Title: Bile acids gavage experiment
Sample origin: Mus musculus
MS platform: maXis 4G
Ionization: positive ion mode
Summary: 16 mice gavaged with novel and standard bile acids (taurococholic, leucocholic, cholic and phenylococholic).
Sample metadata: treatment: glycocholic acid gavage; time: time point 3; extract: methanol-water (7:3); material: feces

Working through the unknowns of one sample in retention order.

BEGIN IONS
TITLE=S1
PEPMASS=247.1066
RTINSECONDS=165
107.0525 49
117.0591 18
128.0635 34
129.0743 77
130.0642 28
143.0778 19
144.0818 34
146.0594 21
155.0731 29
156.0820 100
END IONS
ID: C13H15N2O3+; most likely C13H14N2O3 as [M+H]+. No structure assigned.
Peak assignments: 128.0635 C10H8+•; 130.0642 C9H8N+; 144.0818 C10H10N+; 146.0594 C9H8NO+; 155.0731 C11H9N+•; 156.0820 C11H10N+

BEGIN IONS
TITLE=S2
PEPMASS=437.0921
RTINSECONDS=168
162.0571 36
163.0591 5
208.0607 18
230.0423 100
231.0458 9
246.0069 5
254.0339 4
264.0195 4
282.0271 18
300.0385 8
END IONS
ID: Tentative composition C20H18N2NaO8+.
Peak assignments: 208.0607 C10H10NO4+; 230.0423 C10H9NNaO4+

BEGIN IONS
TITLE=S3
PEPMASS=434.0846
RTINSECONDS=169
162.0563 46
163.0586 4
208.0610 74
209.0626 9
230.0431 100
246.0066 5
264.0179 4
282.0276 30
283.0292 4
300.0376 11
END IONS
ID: Candidate ion formulas, none certain: C15H20N3O10S+, score 0.35. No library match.

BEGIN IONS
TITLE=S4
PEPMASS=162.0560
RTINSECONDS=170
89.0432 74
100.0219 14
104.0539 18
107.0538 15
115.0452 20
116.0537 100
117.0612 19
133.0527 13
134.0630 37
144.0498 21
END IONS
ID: Tentative composition C6H12NO2S+. The call may need more than this one scan.
Peak assignments: 89.0432 C4H9S+; 100.0219 C4H6NS+; 104.0539 C4H10NS+; 107.0538 C4H11OS+; 116.0537 C5H10NS+; 134.0630 C5H12NOS+

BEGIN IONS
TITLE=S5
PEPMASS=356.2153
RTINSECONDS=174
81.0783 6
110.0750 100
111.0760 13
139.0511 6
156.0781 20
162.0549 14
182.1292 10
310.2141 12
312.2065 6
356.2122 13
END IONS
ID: Tentative composition C17H30N3O5+. Some main peaks are unassigned, so the spectrum may be mixed.

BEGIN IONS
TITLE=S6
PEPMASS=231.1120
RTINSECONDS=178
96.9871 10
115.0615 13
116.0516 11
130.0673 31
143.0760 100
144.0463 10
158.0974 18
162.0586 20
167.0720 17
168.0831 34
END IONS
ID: C13H15N2O2+; most likely C13H14N2O2 as [M+H]+. No structure assigned. Some main peaks are unassigned, so the spectrum may be mixed.

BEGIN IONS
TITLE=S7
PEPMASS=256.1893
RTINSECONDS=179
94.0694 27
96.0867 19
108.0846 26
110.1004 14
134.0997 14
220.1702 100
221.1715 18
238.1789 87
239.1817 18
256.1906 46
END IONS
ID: The ion is C14H26NO3+. This scan alone may not settle the call.

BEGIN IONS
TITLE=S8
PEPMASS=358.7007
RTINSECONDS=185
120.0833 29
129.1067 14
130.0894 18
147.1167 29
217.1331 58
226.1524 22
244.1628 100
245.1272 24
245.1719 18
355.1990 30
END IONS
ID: Fragments with one fitting formula: 147.1167 C11H15+. No confident formula. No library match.

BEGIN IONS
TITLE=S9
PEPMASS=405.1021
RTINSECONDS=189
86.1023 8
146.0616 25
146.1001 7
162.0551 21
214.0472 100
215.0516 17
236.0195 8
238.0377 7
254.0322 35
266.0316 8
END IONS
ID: [2M+Na]+ of C10H9NO3; best candidate, uncertain: (2-oxo-2,3-dihydro-1H-indol-3-yl)acetic acid, O=C(O)CC1C(O)=Nc2ccccc21. This ion alone may not settle the call.
Peak assignments: 162.0551 C9H8NO2+; 214.0472 C10H9NNaO3+; 236.0195 C10H6NO6+

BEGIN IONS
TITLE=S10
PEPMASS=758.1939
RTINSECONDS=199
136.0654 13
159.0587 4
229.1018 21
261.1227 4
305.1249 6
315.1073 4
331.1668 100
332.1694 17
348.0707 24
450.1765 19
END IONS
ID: C25H42N7O14P2S+; most likely C25H41N7O14P2S as [M+H]+. No structure assigned.
Possible structures for C25H41N7O14P2S [M+H]+ (probability): CC(C)C(=O)SCCNC(=O)CCNC(=O)C(O)C(C)(C)COP(=O)(O)OP(=O)(O)OCC1OC(n2cnc3c(N)ncnc32)C(O)C1O (in silico): 0.10; CCCC(=O)SCCNC(=O)CCNC(=O)C(O)C(C)(C)COP(=O)(O)OP(=O)(O)OCC1OC(n2cnc3c(N)ncnc32)C(O)C1O (in silico): 0.09; other: 0.81
Peak assignments: 159.0587 C6H11N2OS+

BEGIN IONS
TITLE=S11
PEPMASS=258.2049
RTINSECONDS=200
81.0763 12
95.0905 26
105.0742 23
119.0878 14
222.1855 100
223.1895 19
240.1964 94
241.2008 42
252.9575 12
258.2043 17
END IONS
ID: C14H28NO3+; most likely C14H27NO3 as [M+H]+. No structure assigned.
Peak assignments: 222.1855 C14H24NO+; 240.1964 C14H26NO2+; 258.2043 C14H28NO3+ (precursor)

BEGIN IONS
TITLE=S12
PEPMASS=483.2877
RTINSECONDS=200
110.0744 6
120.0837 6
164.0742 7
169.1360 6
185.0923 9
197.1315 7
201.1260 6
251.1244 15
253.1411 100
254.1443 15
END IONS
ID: Tentative composition C24H44NaO8+. This scan alone may not settle the call.
Peak assignments: 201.1260 C12H18NaO+; 251.1244 C12H20NaO4+; 253.1411 C12H22NaO4+

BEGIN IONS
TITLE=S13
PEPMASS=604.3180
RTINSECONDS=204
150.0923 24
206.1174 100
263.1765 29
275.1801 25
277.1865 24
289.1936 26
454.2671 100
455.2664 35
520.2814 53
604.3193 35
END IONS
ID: Fragments with one fitting formula: 150.0923 C9H12NO+. No confident formula. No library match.

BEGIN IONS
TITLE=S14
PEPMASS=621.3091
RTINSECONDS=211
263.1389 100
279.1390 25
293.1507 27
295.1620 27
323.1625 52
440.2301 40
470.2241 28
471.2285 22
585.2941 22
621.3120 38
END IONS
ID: Tentative composition C30H45N4O10+. This ion alone may not settle the call.
Peak assignments: 263.1389 C14H19N2O3+; 279.1390 C19H19O2+; 293.1507 C15H21N2O4+; 295.1620 C10H23N4O6+; 440.2301 C22H34NO8+; 471.2285 C29H31N2O4+; 585.2941 C30H41N4O8+; 621.3120 C30H45N4O10+ (precursor)

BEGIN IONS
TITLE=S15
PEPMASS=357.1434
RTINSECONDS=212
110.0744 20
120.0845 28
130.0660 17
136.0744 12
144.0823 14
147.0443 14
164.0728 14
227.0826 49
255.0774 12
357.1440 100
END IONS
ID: Fragments with one fitting formula: 130.0660 C9H8N+. No confident formula. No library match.

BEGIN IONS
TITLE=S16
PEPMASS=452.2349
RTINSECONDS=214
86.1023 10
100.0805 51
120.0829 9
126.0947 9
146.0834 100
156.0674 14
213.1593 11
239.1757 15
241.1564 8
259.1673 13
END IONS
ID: Tentative composition C22H34N3O7+.
Peak assignments: 146.0834 C9H10N2+•; 156.0674 C10H8N2+•; 213.1593 C11H21N2O2+; 239.1757 C13H23N2O2+; 241.1564 C12H21N2O3+; 259.1673 C12H23N2O4+

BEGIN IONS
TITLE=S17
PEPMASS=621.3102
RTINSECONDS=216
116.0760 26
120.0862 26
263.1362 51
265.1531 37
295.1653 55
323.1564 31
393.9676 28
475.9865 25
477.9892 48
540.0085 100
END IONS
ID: Tentative composition C30H45N4O10+. This ion alone may not settle the call.
Peak assignments: 263.1362 C9H19N4O5+; 295.1653 C15H23N2O4+

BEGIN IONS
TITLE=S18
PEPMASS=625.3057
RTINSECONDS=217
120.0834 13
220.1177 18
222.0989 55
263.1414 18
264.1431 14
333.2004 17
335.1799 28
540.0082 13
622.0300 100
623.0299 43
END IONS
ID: Tentative composition C29H45N4O11+. This scan alone may not settle the call. Some main peaks are unassigned, so the spectrum may be mixed.

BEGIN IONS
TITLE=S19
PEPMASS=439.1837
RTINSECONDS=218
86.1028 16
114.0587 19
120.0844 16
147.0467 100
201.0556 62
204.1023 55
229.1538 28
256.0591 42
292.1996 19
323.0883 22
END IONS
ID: Tentative composition C24H27N2O6+. This scan alone may not settle the call.

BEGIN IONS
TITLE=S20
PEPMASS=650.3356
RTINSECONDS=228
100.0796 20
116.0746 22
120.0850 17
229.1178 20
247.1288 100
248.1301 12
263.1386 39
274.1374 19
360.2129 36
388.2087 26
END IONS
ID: C31H48N5O10+; most likely C31H47N5O10 as [M+H]+. No structure assigned.
Peak assignments: 229.1178 C10H17N2O4+; 247.1288 C10H19N2O5+; 263.1386 C14H19N2O3+; 274.1374 C6H20N5O7+; 360.2129 C16H30N3O6+; 388.2087 C17H30N3O7+

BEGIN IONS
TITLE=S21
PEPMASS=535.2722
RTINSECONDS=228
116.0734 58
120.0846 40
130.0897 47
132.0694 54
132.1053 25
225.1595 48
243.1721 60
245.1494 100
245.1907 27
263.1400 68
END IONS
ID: C26H39N4O8+; most likely C26H38N4O8 as [M+H]+. No structure assigned. Likely class: Polypeptides. This scan alone may not settle the call.
Peak assignments: 132.0694 C8H8N2+•; 225.1595 C12H21N2O2+; 243.1721 C12H23N2O3+; 245.1494 C11H21N2O4+; 245.1907 C17H25O+; 263.1400 C14H19N2O3+

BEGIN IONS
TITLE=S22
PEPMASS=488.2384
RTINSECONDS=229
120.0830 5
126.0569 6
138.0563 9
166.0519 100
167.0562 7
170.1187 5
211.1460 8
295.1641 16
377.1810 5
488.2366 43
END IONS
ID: Fragments with one fitting formula: 170.1187 C9H16NO2+, 138.0563 C7H8NO2+. No confident formula. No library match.

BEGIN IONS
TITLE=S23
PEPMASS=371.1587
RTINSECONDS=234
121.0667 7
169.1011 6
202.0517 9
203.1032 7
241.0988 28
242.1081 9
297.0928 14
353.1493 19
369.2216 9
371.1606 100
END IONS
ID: Tentative composition C20H23N2O5+. This scan alone may not settle the call.

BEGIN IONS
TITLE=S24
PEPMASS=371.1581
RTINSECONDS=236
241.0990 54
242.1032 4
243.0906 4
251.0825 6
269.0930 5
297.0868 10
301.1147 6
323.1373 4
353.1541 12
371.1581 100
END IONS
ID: Tentative composition C20H23N2O5+.
Peak assignments: 241.0990 C14H13N2O2+; 243.0906 C17H11N2+; 251.0825 C15H11N2O2+; 269.0930 C15H13N2O3+; 297.0868 C16H13N2O4+; 323.1373 C19H19N2O3+; 371.1581 C20H23N2O5+ (precursor)

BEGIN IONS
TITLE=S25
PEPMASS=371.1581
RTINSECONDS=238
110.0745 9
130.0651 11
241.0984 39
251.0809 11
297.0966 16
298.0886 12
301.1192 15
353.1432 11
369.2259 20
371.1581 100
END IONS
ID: Tentative composition C20H23N2O5+. This scan alone may not settle the call.

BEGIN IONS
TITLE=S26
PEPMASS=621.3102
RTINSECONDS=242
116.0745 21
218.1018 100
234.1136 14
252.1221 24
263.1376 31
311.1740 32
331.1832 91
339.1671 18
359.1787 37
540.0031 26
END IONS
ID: C30H45N4O10+; most likely C30H44N4O10 as [M+H]+. No structure assigned.
Peak assignments: 218.1018 C9H16NO5+; 234.1136 C13H16NO3+; 359.1787 C11H27N4O9+

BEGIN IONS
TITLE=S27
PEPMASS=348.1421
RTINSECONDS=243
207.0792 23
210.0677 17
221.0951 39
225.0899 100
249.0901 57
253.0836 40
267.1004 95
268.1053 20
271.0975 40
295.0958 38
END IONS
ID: C18H22NO6+; most likely C18H18O6 as [M+NH4]+. No structure assigned.
Possible structures for C18H18O6 [M+NH4]+ (probability): O=C(O)CCc1ccc(O)c(-c2cc(CCC(=O)O)ccc2O)c1: 0.27; O=C(O)CCCC1=C(CCCC(=O)O)C(=O)c2ccccc2C1=O: 0.04; other: 0.69
Peak assignments: 207.0792 C15H11O+; 210.0677 C14H10O2+•; 221.0951 C16H13O+; 225.0899 C15H13O2+; 249.0901 C17H13O2+; 267.1004 C17H15O3+; 271.0975 C16H15O4+; 295.0958 C18H15O4+

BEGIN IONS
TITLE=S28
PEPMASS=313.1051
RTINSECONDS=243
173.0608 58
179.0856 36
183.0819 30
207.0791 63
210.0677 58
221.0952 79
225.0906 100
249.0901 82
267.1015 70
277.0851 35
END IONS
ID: C18H17O5+; most likely C18H16O5 as [M+H]+. No structure assigned.
Peak assignments: 173.0608 C11H9O2+; 179.0856 C14H11+; 183.0819 C13H11O+; 210.0677 C14H10O2+•; 221.0952 C16H13O+; 225.0906 C15H13O2+; 249.0901 C17H13O2+; 267.1015 C17H15O3+; 277.0851 C18H13O3+

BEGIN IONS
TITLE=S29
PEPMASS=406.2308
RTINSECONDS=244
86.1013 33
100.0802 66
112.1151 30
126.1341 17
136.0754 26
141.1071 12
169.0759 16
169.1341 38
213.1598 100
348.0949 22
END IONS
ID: C21H32N3O5+; most likely C21H31N3O5 as [M+H]+. No structure assigned. Some main peaks are unassigned, so the spectrum may be mixed.

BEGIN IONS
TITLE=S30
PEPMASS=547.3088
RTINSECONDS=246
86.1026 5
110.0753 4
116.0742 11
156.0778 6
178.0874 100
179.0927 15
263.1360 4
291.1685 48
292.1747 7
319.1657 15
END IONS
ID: C28H43N4O7+; most likely C28H42N4O7 as [M+H]+. No structure assigned.
Peak assignments: 156.0778 C6H10N3O2+; 178.0874 C10H12NO2+; 319.1657 C17H23N2O4+

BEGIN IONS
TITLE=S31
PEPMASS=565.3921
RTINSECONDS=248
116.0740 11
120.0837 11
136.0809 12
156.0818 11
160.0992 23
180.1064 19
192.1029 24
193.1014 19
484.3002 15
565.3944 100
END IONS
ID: C30H53N4O6+; most likely C30H52N4O6 as [M+H]+. No structure assigned. This scan alone may not settle the call.
Peak assignments: 156.0818 C11H10N+; 160.0992 C10H12N2+•; 192.1029 C11H14NO2+; 193.1014 C15H13+; 565.3944 C30H53N4O6+ (precursor)

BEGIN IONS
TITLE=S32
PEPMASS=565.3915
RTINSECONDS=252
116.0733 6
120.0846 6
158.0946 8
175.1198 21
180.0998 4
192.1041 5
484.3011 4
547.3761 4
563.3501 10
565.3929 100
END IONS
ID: C30H53N4O6+; most likely C30H52N4O6 as [M+H]+. No structure assigned. Likely class: Steroids and steroid derivatives. This scan alone may not settle the call.
Peak assignments: 175.1198 C6H15N4O2+; 565.3929 C30H53N4O6+ (precursor)

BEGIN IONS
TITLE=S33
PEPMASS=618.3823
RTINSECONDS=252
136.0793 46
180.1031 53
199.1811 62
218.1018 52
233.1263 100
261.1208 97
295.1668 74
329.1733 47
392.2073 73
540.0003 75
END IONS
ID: Tentative composition C32H52N5O7+.
Possible structures for C32H51N5O7 [M+H]+ (probability): CCC(C)C(N)C(=O)N1CCCC1C(=O)NC(Cc1ccc(O)cc1)C(=O)NC(C(=O)NC(CC(C)C)C(=O)O)C(C)CC: 0.15; CCC(C)C(NC(=O)C(Cc1ccc(O)cc1)NC(=O)C1CCCN1C(=O)CCCCCN)C(=O)NC(CC(C)C)C(=O)O: 0.04; other: 0.81
Peak assignments: 180.1031 C10H14NO2+; 199.1811 C11H23N2O+; 218.1018 C9H16NO5+; 261.1208 C9H17N4O5+; 295.1668 C15H23N2O4+; 392.2073 C21H30NO6+

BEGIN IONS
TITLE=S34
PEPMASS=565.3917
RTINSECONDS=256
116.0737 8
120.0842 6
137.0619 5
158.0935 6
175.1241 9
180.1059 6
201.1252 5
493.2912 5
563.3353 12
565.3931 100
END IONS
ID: The ion is C30H53N4O6+. This scan alone may not settle the call.
